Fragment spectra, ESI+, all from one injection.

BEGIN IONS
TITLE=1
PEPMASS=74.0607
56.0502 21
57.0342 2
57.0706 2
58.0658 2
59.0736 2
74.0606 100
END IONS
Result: Best ion formula, uncertain: C3H8NO+. RT 661 s.
Chance of each structure for C3H7NO [M+H]+: 2-aminoprop-2-en-1-ol, C=C(N)CO 0.15; N-Methylacetamide, CNC(C)=O 0.11; Propanamide, CCC(N)=O 0.09; 3-aminoprop-2-en-1-ol, NC=CCO 0.08; Aminoacetone, CC(=O)CN 0.07; none of these 0.50
Assigned peaks: 74.0606: C3H8NO+ precursor; 57.0342: C3H5O+; 56.0502: C3H6N+

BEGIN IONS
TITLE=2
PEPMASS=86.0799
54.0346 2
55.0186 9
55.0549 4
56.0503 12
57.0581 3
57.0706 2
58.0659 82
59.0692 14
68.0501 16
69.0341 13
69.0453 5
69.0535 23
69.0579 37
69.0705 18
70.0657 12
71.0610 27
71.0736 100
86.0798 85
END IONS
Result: Mass differences fit NH3 to 69.0535. No formula scored well. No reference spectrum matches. RT 662 s.

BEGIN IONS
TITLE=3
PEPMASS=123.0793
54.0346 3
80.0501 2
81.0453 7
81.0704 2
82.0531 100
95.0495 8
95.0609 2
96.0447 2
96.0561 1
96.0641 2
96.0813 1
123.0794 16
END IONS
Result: By mass alone: 95.0495 C6H7O+, 81.0453 C4H5N2+. No formula scored well. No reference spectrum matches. RT 656 s.

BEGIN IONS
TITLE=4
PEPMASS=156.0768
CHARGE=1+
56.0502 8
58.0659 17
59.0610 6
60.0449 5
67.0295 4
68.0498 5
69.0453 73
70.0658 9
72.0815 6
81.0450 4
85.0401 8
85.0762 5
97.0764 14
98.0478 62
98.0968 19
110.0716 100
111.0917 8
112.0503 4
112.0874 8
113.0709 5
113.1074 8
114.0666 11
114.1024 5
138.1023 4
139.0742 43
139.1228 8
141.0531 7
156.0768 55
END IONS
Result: Likely histidine, NC(Cc1c[nH]cn1)C(=O)O (C6H9N3O2, [M+H]+). RT 658 s.
Chance of each structure for C6H9N3O2 [M+H]+: histidine, NC(Cc1c[nH]cn1)C(=O)O 0.76; none of these 0.24
Assigned peaks: 156.0768: C6H10N3O2+ precursor; 139.0742: C6H9N3O+•; 114.0666: C4H8N3O+; 113.0709: C5H9N2O+; 112.0874: C5H10N3+; 110.0716: C5H8N3+ histidine immonium; 97.0764: C5H9N2+; 85.0762: C4H9N2+; 85.0401: C3H5N2O+; 72.0815: C4H10N+; 70.0658: C4H8N+; 69.0453: C3H5N2+; 68.0498: C4H6N+; 67.0295: C3H3N2+; 60.0449: C2H6NO+; 59.0610: C2H7N2+; 58.0659: C3H8N+; 56.0502: C3H6N+

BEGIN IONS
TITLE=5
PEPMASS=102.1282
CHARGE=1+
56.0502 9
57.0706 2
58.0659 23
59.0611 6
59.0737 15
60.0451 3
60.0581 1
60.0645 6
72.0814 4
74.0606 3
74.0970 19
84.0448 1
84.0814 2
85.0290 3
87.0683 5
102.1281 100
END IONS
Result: Tentatively Triethylamine, CCN(CC)CC (C6H15N, [M+H]+). Class: Organonitrogen compounds. RT 667 s.
Chance of each structure for C6H15N [M+H]+: Triethylamine, CCN(CC)CC 0.57; N,N-dimethylbutylamine, CCCCN(C)C 0.04; hexylamine, CCCCCCN 0.03; none of these 0.36
Assigned peaks: 102.1281: C6H16N+ precursor; 74.0970: C4H12N+; 72.0814: C4H10N+; 58.0659: C3H8N+; 57.0706: C4H9+

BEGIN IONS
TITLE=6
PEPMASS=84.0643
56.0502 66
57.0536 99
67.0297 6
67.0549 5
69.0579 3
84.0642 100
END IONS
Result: Mass differences fit HCN to 57.0536. No formula scored well. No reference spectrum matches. RT 656 s.

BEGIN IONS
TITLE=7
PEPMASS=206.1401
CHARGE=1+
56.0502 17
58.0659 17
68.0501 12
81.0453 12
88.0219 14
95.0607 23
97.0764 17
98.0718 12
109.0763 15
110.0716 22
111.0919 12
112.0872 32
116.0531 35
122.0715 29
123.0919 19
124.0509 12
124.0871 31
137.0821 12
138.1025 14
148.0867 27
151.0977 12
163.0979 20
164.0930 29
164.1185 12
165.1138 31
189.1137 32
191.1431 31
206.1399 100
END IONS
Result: Composition C10H16N5+; not identified further. A better scan would help confirm this. RT 669 s.
Assigned peaks: 206.1399: C10H16N5+ precursor; 189.1137: C10H13N4+; 165.1138: C8H13N4+; 164.1185: C9H14N3+; 164.0930: C7H10N5+; 163.0979: C8H11N4+; 151.0977: C7H11N4+; 148.0867: C8H10N3+; 138.1025: C7H12N3+; 137.0821: C6H9N4+; 124.0871: C6H10N3+; 123.0919: C7H11N2+; 122.0715: C6H8N3+; 112.0872: C5H10N3+; 111.0919: C6H11N2+; 110.0716: C5H8N3+; 109.0763: C6H9N2+; 98.0718: C4H8N3+; 97.0764: C5H9N2+; 95.0607: C5H7N2+; 81.0453: C4H5N2+; 68.0501: C4H6N+; 58.0659: C3H8N+; 56.0502: C3H6N+

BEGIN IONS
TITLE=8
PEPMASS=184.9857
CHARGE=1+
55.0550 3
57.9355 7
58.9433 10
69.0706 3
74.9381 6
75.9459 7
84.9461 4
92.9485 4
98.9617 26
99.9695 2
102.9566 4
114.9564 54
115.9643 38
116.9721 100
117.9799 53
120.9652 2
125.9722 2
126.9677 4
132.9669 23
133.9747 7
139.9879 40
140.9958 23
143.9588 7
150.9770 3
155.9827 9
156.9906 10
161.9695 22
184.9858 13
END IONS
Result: Reads as inorganic or metal-containing ion. RT 670 s.

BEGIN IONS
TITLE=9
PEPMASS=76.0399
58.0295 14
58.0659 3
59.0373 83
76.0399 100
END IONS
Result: Best ion formula, uncertain: C2H6NO2+. RT 664 s.
Chance of each structure for C2H5NO2 [M+H]+: N,N-dihydroxyethenamine, C=CN(O)O 0.11; Glycine, NCC(=O)O 0.08; Nitroethane, CC[N+](=O)[O-] 0.06; 2-hydroxyacetamide, NC(=O)CO 0.05; Acetohydroxamic acid, CC(=O)NO 0.04; none of these 0.66
Assigned peaks: 76.0399: C2H6NO2+ precursor; 58.0295: C2H4NO+

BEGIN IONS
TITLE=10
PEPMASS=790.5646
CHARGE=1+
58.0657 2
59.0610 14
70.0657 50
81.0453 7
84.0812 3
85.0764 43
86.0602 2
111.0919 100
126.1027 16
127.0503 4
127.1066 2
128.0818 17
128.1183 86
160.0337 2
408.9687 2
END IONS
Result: By mass alone: 128.1183 C6H14N3+, 128.0818 C5H10N3O+, 126.1027 C6H12N3+, 111.0919 C6H11N2+, 85.0764 C4H9N2+, 81.0453 C4H5N2+, 70.0657 C4H8N+, 59.0610 C2H7N2+. Possible markers: 70.0657 (proline immonium). No formula scored well. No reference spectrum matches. RT 672 s.

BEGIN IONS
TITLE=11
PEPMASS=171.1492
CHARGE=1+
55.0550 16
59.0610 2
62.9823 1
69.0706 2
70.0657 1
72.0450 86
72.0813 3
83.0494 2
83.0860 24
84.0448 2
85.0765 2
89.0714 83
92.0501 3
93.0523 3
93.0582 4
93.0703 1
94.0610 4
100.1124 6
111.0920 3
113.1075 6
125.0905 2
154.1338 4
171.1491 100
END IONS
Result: Likely formula C9H18N2O ([M+H]+, ion C9H19N2O+). RT 664 s.
Chance of each structure for C9H18N2O [M+H]+: 3-Cyclohexyl-1,1-dimethylurea, CN(C)C(=O)NC1CCCCC1 0.28; none of these 0.72
Assigned peaks: 171.1491: C9H19N2O+ precursor; 113.1075: C6H13N2+; 100.1124: C6H14N+; 89.0714: C3H9N2O+; 83.0860: C6H11+; 72.0450: C3H6NO+; 55.0550: C4H7+

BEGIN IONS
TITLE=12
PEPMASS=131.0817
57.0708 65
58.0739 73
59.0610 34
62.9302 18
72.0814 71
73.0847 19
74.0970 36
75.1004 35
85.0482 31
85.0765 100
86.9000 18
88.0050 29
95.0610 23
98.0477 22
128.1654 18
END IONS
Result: Likely formula C5H10N2O2 ([M+H]+, ion C5H11N2O2+). RT 665 s.
Assigned peaks: 95.0610: C5H7N2+; 85.0765: C4H9N2+; 72.0814: C4H10N+; 59.0610: C2H7N2+; 57.0708: C4H9+

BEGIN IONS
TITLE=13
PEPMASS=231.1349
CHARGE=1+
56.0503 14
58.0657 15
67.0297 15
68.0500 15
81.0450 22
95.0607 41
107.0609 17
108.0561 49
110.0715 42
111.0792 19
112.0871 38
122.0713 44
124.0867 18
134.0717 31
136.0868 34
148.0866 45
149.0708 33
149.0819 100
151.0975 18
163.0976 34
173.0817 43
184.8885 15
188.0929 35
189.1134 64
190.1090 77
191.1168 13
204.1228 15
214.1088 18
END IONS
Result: Mass differences fit NH3 to 214.1088. By mass alone: 148.0866 C8H10N3+, 136.0868 C7H10N3+, 134.0717 C7H8N3+, 124.0867 C6H10N3+, 122.0713 C6H8N3+, 112.0871 C5H10N3+, 110.0715 C5H8N3+, 108.0561 C5H6N3+, 95.0607 C5H7N2+, 81.0450 C4H5N2+, 68.0500 C4H6N+, 67.0297 C3H3N2+, 58.0657 C3H8N+, 56.0503 C3H6N+. Possible markers: 110.0715 (histidine immonium). Candidate ion formulas, none certain: C11H15N6+ 0.48. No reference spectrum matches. RT 672 s.

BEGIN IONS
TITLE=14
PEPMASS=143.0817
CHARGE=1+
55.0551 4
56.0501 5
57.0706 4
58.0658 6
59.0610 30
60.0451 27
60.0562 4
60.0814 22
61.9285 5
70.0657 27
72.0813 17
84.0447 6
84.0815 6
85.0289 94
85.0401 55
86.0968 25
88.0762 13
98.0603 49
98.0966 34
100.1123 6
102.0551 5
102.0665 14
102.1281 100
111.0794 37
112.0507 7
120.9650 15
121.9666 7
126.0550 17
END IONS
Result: Composition C6H11N2O2+; not identified further. RT 659 s.
Assigned peaks: 126.0550: C6H8NO2+; 102.0551: C4H8NO2+; 98.0603: C5H8NO+; 88.0762: C4H10NO+; 85.0401: C3H5N2O+; 85.0289: C4H5O2+; 84.0815: C5H10N+; 84.0447: C4H6NO+; 72.0813: C4H10N+; 70.0657: C4H8N+; 60.0814: C3H10N+; 60.0451: C2H6NO+; 59.0610: C2H7N2+; 58.0658: C3H8N+; 57.0706: C4H9+; 56.0501: C3H6N+; 55.0551: C4H7+

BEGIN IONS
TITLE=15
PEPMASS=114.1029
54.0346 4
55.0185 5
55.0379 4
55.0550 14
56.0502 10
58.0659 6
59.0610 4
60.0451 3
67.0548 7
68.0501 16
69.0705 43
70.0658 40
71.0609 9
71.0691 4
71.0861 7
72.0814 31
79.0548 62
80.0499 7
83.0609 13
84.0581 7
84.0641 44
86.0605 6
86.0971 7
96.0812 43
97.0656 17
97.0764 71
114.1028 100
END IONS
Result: Best ion formula, uncertain: C5H12N3+. RT 660 s.

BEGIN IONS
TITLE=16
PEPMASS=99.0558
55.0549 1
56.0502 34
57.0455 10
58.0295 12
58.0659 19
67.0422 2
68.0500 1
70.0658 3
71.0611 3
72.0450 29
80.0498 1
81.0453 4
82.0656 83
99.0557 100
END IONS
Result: Likely formula C4H6N2O ([M+H]+, ion C4H7N2O+). RT 667 s.

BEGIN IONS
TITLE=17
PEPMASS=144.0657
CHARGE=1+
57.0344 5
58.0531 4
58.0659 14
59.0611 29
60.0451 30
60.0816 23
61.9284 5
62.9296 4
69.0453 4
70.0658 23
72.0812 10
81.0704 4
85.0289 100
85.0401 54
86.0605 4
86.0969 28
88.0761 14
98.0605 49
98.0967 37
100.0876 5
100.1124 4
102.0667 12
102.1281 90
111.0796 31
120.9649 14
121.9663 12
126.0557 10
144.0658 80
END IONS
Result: Best ion formula, uncertain: C6H10NO3+. RT 659 s.

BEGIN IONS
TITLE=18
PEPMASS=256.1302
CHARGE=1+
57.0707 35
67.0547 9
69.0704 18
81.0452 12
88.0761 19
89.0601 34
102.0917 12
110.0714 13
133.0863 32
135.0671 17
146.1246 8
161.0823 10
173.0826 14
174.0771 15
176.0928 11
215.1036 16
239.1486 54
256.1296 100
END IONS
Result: Probably not a sample metabolite as such: magnesium adduct ion, MgC10H21N4Cl+. RT 666 s.

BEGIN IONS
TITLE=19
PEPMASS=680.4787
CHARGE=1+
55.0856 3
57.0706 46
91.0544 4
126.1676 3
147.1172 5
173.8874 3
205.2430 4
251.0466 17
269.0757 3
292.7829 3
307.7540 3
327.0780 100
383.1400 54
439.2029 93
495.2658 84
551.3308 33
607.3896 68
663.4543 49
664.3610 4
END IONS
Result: Likely Tris(2,4-di-tert-butylphenyl)phosphate, CC(C)(C)c1ccc(OP(=O)(Oc2ccc(C(C)(C)C)cc2C(C)(C)C)Oc2ccc(C(C)(C)C)cc2C(C)(C)C)c(C(C)(C)C)c1 (C42H63O4P, [M+NH4]+). Class: Organic phosphoric acids and derivatives. RT 667 s.
Chance of each structure for C42H63O4P [M+NH4]+: Tris(2,4-di-tert-butylphenyl)phosphate, CC(C)(C)c1ccc(OP(=O)(Oc2ccc(C(C)(C)C)cc2C(C)(C)C)Oc2ccc(C(C)(C)C)cc2C(C)(C)C)c(C(C)(C)C)c1 0.71; none of these 0.29
Assigned peaks: 663.4543: C42H64O4P+; 551.3308: C34H48O4P+; 495.2658: C30H40O4P+; 439.2029: C26H32O4P+; 383.1400: C22H24O4P+; 327.0780: C18H16O4P+; 251.0466: C12H12O4P+; 147.1172: C11H15+; 57.0706: C4H9+ (piece *C(C)(C)C)

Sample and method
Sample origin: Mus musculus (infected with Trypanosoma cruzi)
Acquired on: Q Exactive
Latitude and longitude as deposited: 35.19 N, 97.44 W
Treatment: untreated
Material: blood plasma
Method: polar C18, positive mode, Q Exactive
Extract: methanol (100%)
Health: chronic Chagas disease
Data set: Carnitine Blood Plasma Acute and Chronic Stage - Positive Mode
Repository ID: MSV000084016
